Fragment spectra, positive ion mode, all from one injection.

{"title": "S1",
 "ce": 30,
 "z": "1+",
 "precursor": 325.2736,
 "ms2": {"307.263": [1.000, "C20H35O2+"], "171.791": 0.503, "161.132": [0.501, "C12H17+"], "121.100": [0.920, "C9H13+"], "113.096": [0.688, "C7H13O+"], "111.081": [0.641, "C7H11O+"], "109.101": [0.812, "C8H13+"], "83.086": [0.722, "C6H11+"]}}
Result: A weak lead: FA 20:2;O, C20H36O3, [M+H]+. The spectrum may be mixed. Retention time: 1.5 min.

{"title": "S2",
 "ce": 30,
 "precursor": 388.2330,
 "ms2": {"231.095": 0.043, "184.169": [1.000, "C11H22NO+"], "128.107": 0.029, "88.112": [0.047, "C5H14N+"], "84.081": [0.049, "C5H10N+"]}}
Result: Tentative composition C19H34NO7+. A better scan would help confirm this. The spectrum may be mixed. Retention time: 1.5 min.

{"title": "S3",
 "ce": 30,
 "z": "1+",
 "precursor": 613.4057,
 "ms2": {"613.406": [0.808, "precursor"], "600.429": 0.068, "298.204": [0.184, "C19H26N2O+•"], "263.746": 0.078, "216.123": [0.149, "C10H18NO4+"], "215.250": 0.063, "184.073": [0.116, "C9H12O4+•"], "123.117": [0.135, "C9H15+"], "116.107": [1.000, "C6H14NO+"], "91.030": 0.058}}
Result: C32H57N2O9+; most likely C32H56N2O9 as [M+H]+. No structure assigned. Retention time: 1.6 min.

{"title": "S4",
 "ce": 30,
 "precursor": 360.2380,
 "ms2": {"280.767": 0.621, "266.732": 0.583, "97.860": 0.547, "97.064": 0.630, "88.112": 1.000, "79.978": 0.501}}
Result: Tentative composition C18H34NO6+. A better scan would help confirm this. The spectrum may be mixed. Retention time: 1.6 min.

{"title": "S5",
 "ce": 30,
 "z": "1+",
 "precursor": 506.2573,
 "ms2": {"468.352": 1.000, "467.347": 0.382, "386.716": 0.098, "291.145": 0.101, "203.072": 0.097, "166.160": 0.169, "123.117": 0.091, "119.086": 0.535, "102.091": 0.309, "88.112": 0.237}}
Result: Fragments with one fitting formula: 119.086 C9H11+, 102.091 C5H12NO+, 88.112 C5H14N+. The spectrum may be mixed. Retention time: 1.5 min.

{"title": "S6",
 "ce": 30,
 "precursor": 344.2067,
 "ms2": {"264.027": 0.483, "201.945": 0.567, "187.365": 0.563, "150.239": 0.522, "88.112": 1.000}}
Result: Tentative composition C17H30NO6+. A better scan would help confirm this. Some main peaks are unassigned, so the spectrum may be mixed. The spectrum may be mixed. Retention time: 1.5 min.

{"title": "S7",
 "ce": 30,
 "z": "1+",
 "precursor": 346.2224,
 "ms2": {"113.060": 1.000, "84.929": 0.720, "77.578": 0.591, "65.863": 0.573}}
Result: Tentative composition C17H32NO6+. A better scan would help confirm this. Some main peaks are unassigned, so the spectrum may be mixed. Retention time: 1.5 min.

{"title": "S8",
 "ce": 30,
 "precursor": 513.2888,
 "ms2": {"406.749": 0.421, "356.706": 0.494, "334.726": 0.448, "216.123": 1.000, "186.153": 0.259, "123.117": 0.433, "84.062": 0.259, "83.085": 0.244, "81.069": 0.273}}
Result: Tentative composition C26H42NO9+. The selected precursor is its M+1 isotope peak. The spectrum may be mixed. Retention time: 1.5 min.

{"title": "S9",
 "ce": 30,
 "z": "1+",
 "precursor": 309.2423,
 "ms2": {"309.242": [0.981, "precursor"], "167.107": [0.487, "C10H15O2+"], "151.148": [0.954, "C11H19+"], "137.132": [0.700, "C10H17+"], "135.116": [0.492, "C10H15+"], "134.901": 0.503, "125.096": [0.665, "C8H13O+"], "123.117": [0.527, "C9H15+"], "123.081": [0.894, "C8H11O+"], "121.102": [0.603, "C9H13+"], "113.096": [1.000, "C7H13O+"], "109.101": [0.870, "C8H13+"], "63.898": 0.487, "60.980": 0.514}}
Result: Tentative composition C19H33O3+. Possibly formed in the source. Retention time: 1.5 min.

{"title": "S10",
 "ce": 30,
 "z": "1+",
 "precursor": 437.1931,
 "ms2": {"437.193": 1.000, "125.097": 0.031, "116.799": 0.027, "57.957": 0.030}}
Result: Tentative composition C24H30NaO6+. A better scan would help confirm this. Retention time: 1.5 min.

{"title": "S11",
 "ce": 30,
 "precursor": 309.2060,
 "ms2": {"297.884": 0.499, "251.127": [0.555, "C14H19O4+"], "179.143": [0.907, "C12H19O+"], "137.132": [1.000, "C10H17+"], "135.117": [0.820, "C10H15+"], "131.084": 0.554, "123.026": 0.539, "113.096": [0.650, "C7H13O+"], "113.059": [0.489, "C6H9O2+"], "109.101": [0.723, "C8H13+"]}}
Result: Tentative composition C18H29O4+. A better scan would help confirm this. The spectrum may be mixed. Retention time: 1.5 min.

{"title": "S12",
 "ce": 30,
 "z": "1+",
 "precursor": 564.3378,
 "ms2": {"440.797": 0.061, "437.194": 0.397, "393.782": 0.056, "184.074": 0.083, "113.059": [1.000, "C6H9O2+"], "97.064": [0.084, "C6H9O+"], "88.112": [0.065, "C5H14N+"]}}
Result: Tentative composition C27H50NO11+. A better scan would help confirm this. Retention time: 1.5 min.

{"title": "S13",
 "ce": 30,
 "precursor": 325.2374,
 "ms2": {"307.267": 0.694, "251.171": 0.617, "171.139": 0.703, "167.143": [0.680, "C11H19O+"], "153.129": 0.619, "149.133": [0.720, "C11H17+"], "137.133": [0.781, "C10H17+"], "123.117": [1.000, "C9H15+"], "123.081": [0.913, "C8H11O+"], "121.101": [0.648, "C9H13+"], "113.060": [0.644, "C6H9O2+"], "111.081": [0.750, "C7H11O+"], "109.065": [0.727, "C7H9O+"], "69.070": [0.658, "C5H9+"]}}
Result: Composition C19H33O4+; not identified further. A better scan would help confirm this. The spectrum may be mixed. Retention time: 1.6 min.
Structure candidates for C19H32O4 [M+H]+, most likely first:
- Cyclonerodiol A, CC(=O)OC1(C)CCC(C(C)(CCC=C(C)C)OC(C)=O)C1C: 7%
- Lichesterinic acid, CCCCCCCCCCCCCC1OC(=O)C(C)=C1C(=O)O: 4%
- CC1=C(CCC2(C)CCC(C(C)C(=O)O)OO2)C(C)(C)CCC1: 4%
- none of these: 85%

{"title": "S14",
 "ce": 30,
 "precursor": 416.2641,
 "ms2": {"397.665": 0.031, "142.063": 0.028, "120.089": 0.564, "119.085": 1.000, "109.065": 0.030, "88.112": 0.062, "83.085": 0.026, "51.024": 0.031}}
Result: Fragments with one fitting formula: 119.085 C9H11+, 88.112 C5H14N+. The spectrum may be mixed. Retention time: 1.6 min.

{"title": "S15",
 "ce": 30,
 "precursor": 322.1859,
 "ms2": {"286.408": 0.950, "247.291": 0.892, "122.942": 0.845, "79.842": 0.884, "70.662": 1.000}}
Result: Tentative composition C14H28NO7+. This ion alone may not settle the call. Some main peaks are unassigned, so the spectrum may be mixed. Retention time: 1.5 min.

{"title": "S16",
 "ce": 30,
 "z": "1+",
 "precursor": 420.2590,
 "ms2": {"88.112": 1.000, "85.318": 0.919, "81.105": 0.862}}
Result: Composition C20H38NO8+; not identified further. A better scan would help confirm this. Retention time: 1.5 min.

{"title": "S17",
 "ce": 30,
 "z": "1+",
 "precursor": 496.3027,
 "ms2": {"355.284": [1.000, "C21H39O4+"], "337.272": 0.646, "133.086": [0.340, "C6H13O3+"], "97.901": 0.358, "89.060": [0.437, "C4H9O2+"], "88.112": [0.735, "C5H14N+"], "68.065": 0.365}}
Result: Likely the lipid PE 18:0 (C23H46NO8P, [M+H]+). A better scan would help confirm this. Retention time: 1.6 min.

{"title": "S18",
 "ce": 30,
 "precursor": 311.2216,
 "ms2": {"300.906": 0.416, "151.112": [0.448, "C10H15O+"], "149.133": [0.460, "C11H17+"], "137.132": [0.701, "C10H17+"], "127.112": [0.521, "C8H15O+"], "123.117": [0.599, "C9H15+"], "123.080": [0.960, "C8H11O+"], "113.096": [0.903, "C7H13O+"], "109.101": [1.000, "C8H13+"], "95.085": [0.607, "C7H11+"], "83.086": [0.808, "C6H11+"], "77.097": 0.380, "69.070": [0.569, "C5H9+"]}}
Result: Tentative composition C18H31O4+. The spectrum may be mixed. Retention time: 1.5 min.

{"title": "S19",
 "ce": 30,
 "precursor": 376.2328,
 "ms2": {"355.100": 0.450, "297.947": 0.418, "264.951": 0.372, "157.086": [0.427, "C8H13O3+"], "115.075": [0.654, "C6H11O2+"], "113.060": [0.610, "C6H9O2+"], "101.059": [0.417, "C5H9O2+"], "99.044": [1.000, "C5H7O2+"], "97.064": [0.692, "C6H9O+"], "88.112": [0.867, "C5H14N+"]}}
Result: Tentative composition C18H34NO7+. Retention time: 1.5 min.

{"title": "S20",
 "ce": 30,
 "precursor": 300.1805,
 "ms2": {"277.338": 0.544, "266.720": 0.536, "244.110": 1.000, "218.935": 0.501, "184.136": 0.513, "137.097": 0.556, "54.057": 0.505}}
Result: Tentative composition C15H26NO5+. A better scan would help confirm this. Some main peaks are unassigned, so the spectrum may be mixed. The spectrum may be mixed. Retention time: 1.5 min.

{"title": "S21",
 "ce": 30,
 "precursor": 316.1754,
 "ms2": {"216.124": 0.491, "195.119": 0.173, "123.116": [0.213, "C9H15+"], "113.060": [0.219, "C6H9O2+"], "111.044": [0.507, "C6H7O2+"], "102.091": [1.000, "C5H12NO+"], "93.049": 0.169}}
Result: Tentative composition C15H26NO6+. The spectrum may be mixed. Retention time: 1.5 min.

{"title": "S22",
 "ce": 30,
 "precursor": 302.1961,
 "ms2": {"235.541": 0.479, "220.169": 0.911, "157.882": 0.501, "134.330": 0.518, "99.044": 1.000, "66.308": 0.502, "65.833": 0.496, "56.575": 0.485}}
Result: Composition C15H28NO5+; not identified further. Some main peaks are unassigned, so the spectrum may be mixed. The spectrum may be mixed. Retention time: 1.5 min.

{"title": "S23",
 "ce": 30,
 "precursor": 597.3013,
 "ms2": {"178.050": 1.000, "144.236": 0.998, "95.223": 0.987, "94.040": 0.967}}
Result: Tentative composition C29H45N2O11+. This ion alone may not settle the call. Retention time: 1.5 min.

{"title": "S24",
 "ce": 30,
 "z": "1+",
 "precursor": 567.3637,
 "ms2": {"567.364": [1.000, "precursor"], "546.112": 0.015, "486.287": 0.018, "485.286": [0.281, "C24H41N2O8+"], "285.181": [0.069, "C14H25N2O4+"], "284.185": [0.200, "C15H26NO4+"], "245.149": [0.027, "C11H21N2O4+"], "202.108": [0.034, "C9H16NO4+"], "166.159": [0.120, "C11H20N+"], "128.083": 0.014, "123.117": [0.073, "C9H15+"], "102.127": [0.019, "C6H16N+"], "84.080": [0.108, "C5H10N+"], "63.041": 0.045}}
Result: Tentative composition C30H51N2O8+. A better scan would help confirm this. Retention time: 1.5 min.

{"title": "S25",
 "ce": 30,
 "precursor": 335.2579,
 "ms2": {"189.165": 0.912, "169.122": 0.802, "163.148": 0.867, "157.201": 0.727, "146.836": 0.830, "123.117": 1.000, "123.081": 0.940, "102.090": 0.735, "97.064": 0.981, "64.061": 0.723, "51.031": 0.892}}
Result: Tentative composition C21H35O3+. The spectrum may be mixed. Retention time: 1.5 min.

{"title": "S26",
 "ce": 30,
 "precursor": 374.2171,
 "ms2": {"358.136": 0.546, "322.381": 0.563, "211.068": 0.517, "169.086": [1.000, "C9H13O3+"], "123.081": [0.614, "C8H11O+"], "97.065": [0.552, "C6H9O+"], "88.112": [0.858, "C5H14N+"], "74.096": [0.607, "C4H12N+"]}}
Result: Tentative composition C18H32NO7+. A better scan would help confirm this. The spectrum may be mixed. Retention time: 1.5 min.

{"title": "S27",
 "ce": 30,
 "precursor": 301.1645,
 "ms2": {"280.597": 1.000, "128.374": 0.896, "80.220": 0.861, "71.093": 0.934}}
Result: Tentative composition C15H25O6+. A better scan would help confirm this. Some main peaks are unassigned, so the spectrum may be mixed. Retention time: 1.5 min.

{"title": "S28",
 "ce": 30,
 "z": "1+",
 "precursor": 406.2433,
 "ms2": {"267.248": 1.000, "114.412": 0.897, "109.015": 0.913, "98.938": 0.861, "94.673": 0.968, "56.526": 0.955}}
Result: Tentative composition C19H36NO8+. A better scan would help confirm this. Some main peaks are unassigned, so the spectrum may be mixed. Retention time: 1.5 min.

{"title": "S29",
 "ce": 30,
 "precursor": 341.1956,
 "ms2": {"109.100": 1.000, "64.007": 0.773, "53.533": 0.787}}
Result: Tentative composition C18H29O6+. A better scan would help confirm this. The spectrum may be mixed. Retention time: 1.5 min.

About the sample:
Source: Caenorhabditis elegans
MS platform: Thermo Orbitrap ID-X Tribrid
Time: day 1 adult
Genotype: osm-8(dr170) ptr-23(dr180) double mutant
Medium: NGM plates with OP50, 51 mM NaCl
Material: whole worms (day 1 adults)
Method: positive mode lipidomics, C18
Sample metadata: sample source: C.Elegans tissue
Study: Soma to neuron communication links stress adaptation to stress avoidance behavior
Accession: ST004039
